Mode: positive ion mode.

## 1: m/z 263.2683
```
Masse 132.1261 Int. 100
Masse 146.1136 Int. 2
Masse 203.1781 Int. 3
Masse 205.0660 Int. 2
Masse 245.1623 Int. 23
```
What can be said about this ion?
Tentative composition C14H35N2O2+. This scan alone may not settle the call. (p = 0.73). It comes off at 767 s.

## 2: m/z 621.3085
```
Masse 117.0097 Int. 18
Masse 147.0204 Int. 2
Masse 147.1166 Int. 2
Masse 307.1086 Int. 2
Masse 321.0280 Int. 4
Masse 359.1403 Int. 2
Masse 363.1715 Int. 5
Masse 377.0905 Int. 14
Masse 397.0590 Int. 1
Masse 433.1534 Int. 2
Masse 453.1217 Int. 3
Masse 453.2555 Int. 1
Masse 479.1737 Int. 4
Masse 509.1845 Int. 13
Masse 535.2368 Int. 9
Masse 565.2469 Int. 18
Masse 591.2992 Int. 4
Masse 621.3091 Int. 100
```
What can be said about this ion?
Losses from the precursor: CH2O to 591.2992, C4H8 to 565.2469. Ion C33H51O7P2+, likely [M+H]+ of C33H50O7P2; structure open. This scan alone may not settle the call. (p = 0.87). It comes off at 783 s.
Structure candidates for C33H50O7P2 [M+H]+, most likely first: CC(C)(C)c1ccc(OP2OCC3(CO2)COP(=O)(Oc2ccc(C(C)(C)C)cc2C(C)(C)C)OC3)c(C(C)(C)C)c1 29% | CC(C)(C)c1ccc(OP2(=O)OCC3(CO2)COP(=O)(c2ccc(C(C)(C)C)cc2C(C)(C)C)OC3)c(C(C)(C)C)c1 (in silico) 3% | none of these 68%

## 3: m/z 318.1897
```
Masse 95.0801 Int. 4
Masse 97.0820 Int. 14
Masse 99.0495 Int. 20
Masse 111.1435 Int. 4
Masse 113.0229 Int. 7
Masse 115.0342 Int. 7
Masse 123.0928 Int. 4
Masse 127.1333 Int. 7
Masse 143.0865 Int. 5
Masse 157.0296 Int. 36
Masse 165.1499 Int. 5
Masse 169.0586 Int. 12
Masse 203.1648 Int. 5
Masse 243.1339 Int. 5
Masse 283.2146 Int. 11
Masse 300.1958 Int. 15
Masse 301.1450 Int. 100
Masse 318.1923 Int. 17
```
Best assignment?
Tentative composition C15H28NO6+. This scan alone may not settle the call. Much of the strong signal is not assigned to this ion. It comes off at 788 s.

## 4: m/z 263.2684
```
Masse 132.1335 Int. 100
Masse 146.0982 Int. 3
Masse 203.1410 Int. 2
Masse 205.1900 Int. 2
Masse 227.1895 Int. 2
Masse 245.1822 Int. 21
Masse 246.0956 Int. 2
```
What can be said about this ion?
Tentative composition C14H35N2O2+. This scan alone may not settle the call. Much of the strong signal is not assigned to this ion. It comes off at 789 s.

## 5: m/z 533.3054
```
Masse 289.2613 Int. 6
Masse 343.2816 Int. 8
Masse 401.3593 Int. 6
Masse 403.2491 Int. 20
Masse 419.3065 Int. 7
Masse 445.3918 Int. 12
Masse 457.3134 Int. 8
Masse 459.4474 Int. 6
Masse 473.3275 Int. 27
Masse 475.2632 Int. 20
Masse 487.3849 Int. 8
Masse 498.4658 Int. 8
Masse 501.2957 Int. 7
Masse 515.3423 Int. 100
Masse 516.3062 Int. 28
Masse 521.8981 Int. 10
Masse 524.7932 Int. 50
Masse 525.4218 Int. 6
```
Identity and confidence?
Tentative composition C28H46NaO8+. This scan alone may not settle the call. It comes off at 791 s.

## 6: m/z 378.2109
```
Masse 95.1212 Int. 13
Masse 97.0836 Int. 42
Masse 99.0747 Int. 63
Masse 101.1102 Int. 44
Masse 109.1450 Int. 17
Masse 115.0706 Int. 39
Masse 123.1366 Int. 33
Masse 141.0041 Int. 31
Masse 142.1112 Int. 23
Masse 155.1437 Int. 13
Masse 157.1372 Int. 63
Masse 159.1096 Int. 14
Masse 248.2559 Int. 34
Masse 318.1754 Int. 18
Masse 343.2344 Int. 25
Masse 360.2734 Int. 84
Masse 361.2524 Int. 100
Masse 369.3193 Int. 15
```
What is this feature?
Tentative composition C17H32NO8+. This scan alone may not settle the call. It comes off at 792 s.

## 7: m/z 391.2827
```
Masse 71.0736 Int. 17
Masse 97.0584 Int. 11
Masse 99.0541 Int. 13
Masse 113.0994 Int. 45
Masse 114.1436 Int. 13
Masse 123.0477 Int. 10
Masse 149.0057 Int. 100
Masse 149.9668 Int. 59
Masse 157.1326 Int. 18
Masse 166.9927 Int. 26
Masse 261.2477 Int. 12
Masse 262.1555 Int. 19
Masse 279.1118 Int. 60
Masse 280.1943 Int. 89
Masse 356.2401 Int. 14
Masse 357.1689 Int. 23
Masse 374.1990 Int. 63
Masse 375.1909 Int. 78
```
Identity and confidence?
Tentative composition C24H39O4+. Much of the strong signal is not assigned to this ion. It comes off at 795 s.

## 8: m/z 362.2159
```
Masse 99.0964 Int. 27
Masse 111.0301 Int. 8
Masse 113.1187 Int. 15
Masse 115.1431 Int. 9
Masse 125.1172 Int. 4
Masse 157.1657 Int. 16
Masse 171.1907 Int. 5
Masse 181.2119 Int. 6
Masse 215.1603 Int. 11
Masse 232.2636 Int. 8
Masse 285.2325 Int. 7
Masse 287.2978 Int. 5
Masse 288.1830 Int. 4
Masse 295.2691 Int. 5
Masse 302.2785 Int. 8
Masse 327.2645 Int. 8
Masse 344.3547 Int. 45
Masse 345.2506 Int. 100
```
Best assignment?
The ion is C17H32NO7+. This scan alone may not settle the call. It comes off at 803 s.

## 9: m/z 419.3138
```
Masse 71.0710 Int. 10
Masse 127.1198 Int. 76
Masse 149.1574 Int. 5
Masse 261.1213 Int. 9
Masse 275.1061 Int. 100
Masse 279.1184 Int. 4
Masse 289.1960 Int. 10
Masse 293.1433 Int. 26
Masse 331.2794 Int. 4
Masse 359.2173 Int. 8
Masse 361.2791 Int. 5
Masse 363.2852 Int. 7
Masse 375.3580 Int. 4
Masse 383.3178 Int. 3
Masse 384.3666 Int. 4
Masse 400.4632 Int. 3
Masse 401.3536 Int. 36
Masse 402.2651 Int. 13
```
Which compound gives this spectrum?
The ion is C26H43O4+. This scan alone may not settle the call. Much of the strong signal is not assigned to this ion. It comes off at 803 s.

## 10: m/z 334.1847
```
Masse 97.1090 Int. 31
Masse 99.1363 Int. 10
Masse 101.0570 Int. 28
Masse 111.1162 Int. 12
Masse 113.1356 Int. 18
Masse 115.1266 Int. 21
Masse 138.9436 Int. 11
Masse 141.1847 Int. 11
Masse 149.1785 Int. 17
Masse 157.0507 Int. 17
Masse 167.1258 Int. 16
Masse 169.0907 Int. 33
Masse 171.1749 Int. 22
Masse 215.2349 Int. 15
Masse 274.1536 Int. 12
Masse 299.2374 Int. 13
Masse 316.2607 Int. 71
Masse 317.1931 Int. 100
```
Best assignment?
The ion is C15H28NO7+. This scan alone may not settle the call. It comes off at 816 s.

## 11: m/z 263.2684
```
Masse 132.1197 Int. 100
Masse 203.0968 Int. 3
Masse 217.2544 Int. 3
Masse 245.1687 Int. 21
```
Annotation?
Tentative composition C14H35N2O2+. This scan alone may not settle the call. Much of the strong signal is not assigned to this ion. It comes off at 819 s.

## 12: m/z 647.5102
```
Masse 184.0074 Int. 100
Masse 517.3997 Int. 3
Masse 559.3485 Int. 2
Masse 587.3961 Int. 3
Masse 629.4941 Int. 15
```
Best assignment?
Tentative composition C35H72N2O6P+. It comes off at 826 s.

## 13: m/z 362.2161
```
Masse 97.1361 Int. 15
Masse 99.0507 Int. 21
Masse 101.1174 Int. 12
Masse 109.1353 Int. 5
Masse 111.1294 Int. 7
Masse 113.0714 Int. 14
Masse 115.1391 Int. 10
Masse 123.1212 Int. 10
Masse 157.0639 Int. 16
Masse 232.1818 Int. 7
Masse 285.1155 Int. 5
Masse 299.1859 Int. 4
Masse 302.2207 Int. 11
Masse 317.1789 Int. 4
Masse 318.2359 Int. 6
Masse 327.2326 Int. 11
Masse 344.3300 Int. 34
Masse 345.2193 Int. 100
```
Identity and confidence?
The ion is C17H32NO7+. This scan alone may not settle the call. It comes off at 830 s.

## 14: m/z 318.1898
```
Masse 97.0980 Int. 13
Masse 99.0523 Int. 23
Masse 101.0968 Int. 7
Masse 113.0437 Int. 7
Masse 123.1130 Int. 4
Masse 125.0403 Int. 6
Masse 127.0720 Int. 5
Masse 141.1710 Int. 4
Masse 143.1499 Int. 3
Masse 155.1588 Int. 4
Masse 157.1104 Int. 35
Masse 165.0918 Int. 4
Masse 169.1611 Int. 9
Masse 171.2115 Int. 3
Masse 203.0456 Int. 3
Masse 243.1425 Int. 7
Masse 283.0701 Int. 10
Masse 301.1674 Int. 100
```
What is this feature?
The ion is C15H28NO6+. This scan alone may not settle the call. It comes off at 835 s.

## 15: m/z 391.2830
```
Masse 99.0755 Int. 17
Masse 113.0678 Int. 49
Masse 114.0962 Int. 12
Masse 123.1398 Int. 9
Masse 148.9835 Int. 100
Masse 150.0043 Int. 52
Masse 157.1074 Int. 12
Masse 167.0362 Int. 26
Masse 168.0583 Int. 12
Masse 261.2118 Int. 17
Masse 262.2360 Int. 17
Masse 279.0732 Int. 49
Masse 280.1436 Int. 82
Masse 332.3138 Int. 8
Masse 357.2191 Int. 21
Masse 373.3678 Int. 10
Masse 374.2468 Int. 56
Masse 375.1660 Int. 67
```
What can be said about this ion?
Tentative composition C24H39O4+. This scan alone may not settle the call. Much of the strong signal is not assigned to this ion. It comes off at 837 s.

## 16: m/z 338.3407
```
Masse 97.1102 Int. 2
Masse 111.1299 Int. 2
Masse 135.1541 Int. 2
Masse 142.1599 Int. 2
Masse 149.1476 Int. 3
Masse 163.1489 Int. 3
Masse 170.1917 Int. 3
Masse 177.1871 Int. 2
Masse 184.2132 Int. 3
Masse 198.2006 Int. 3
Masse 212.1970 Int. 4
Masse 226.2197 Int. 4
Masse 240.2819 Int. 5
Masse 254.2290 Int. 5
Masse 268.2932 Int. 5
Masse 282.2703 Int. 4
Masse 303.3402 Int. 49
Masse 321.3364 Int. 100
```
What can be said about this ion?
Tentative composition C22H44NO+. It comes off at 838 s.

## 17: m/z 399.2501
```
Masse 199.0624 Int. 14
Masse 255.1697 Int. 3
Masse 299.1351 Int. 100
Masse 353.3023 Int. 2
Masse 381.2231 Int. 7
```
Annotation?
Tentative composition C18H40O7P+. This scan alone may not settle the call. Much of the strong signal is not assigned to this ion. It comes off at 845 s.

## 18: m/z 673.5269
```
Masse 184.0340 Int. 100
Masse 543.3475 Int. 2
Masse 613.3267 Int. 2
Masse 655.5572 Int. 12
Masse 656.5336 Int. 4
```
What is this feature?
Tentative composition C37H74N2O6P+. This scan alone may not settle the call. Much of the strong signal is not assigned to this ion. It comes off at 848 s.

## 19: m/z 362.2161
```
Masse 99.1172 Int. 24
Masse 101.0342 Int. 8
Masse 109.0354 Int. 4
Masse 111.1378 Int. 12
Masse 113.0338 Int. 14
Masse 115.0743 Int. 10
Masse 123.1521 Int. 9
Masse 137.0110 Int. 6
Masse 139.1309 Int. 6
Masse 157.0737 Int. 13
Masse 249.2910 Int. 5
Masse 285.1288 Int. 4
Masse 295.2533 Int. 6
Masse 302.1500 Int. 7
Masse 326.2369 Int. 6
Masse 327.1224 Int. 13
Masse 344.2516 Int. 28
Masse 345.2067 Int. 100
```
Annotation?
The ion is C17H32NO7+. This scan alone may not settle the call. It comes off at 857 s.

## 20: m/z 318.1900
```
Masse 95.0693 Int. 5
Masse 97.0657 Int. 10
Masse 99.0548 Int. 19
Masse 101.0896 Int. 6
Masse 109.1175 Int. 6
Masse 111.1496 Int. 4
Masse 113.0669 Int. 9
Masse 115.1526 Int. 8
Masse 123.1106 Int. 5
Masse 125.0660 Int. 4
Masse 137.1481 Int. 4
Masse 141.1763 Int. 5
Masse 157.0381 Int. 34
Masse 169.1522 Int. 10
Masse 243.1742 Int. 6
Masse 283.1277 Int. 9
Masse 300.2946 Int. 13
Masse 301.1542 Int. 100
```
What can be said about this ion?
The ion is C15H28NO6+. This scan alone may not settle the call. It comes off at 862 s.

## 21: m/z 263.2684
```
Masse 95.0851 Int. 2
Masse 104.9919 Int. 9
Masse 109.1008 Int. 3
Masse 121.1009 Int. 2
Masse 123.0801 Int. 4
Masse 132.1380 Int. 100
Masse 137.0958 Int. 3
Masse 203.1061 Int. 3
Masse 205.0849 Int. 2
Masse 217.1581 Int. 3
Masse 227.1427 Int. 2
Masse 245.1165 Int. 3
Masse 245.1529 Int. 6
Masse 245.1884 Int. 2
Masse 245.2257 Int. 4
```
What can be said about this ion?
Tentative composition C14H35N2O2+. (p = 0.74). It comes off at 862 s.

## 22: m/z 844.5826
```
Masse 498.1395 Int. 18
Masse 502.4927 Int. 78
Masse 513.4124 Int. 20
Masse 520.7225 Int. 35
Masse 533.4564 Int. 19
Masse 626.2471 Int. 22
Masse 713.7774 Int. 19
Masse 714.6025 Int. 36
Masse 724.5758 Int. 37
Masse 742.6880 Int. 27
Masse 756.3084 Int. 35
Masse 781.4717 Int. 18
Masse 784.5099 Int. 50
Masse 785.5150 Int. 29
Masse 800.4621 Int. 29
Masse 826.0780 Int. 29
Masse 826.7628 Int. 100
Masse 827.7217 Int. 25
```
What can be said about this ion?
Tentative composition C49H83NO8P+. This scan alone may not settle the call. It comes off at 872 s.

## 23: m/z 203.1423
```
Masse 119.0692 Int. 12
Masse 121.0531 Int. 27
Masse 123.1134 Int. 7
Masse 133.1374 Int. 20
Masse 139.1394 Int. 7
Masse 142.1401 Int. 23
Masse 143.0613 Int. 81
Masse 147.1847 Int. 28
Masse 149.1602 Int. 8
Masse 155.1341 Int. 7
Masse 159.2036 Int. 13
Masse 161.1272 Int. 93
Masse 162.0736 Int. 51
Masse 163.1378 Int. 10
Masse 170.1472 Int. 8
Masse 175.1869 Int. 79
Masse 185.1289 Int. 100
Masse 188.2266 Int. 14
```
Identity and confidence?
Tentative composition C14H19O+. The call may need more than this one scan. It comes off at 873 s.

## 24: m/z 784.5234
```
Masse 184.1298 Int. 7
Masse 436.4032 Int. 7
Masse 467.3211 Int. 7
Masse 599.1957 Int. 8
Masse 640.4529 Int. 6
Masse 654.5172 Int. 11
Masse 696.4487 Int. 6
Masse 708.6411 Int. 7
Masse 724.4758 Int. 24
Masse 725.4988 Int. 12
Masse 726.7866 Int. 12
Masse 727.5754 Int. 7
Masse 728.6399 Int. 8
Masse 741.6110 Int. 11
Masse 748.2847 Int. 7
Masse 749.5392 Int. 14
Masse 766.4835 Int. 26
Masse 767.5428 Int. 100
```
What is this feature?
Tentative composition C46H75NO7P+. This scan alone may not settle the call. Much of the strong signal is not assigned to this ion. It comes off at 874 s.

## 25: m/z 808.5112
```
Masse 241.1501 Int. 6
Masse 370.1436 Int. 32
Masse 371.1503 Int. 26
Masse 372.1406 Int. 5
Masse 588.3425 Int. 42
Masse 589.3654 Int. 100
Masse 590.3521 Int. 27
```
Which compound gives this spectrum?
Tentative composition C48H69N3NaO6+. What was isolated is the M+2 isotope of that ion. (p = 0.68). It comes off at 877 s.

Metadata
Source: Homo sapiens
Acquired on: LTQ Velos ETD
Study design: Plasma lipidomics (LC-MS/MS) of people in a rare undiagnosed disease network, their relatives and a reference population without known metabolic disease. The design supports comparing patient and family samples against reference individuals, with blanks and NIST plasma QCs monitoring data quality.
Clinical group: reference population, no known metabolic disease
Material: blood plasma
Method: LC-MS/MS lipidomics positive mode
Title: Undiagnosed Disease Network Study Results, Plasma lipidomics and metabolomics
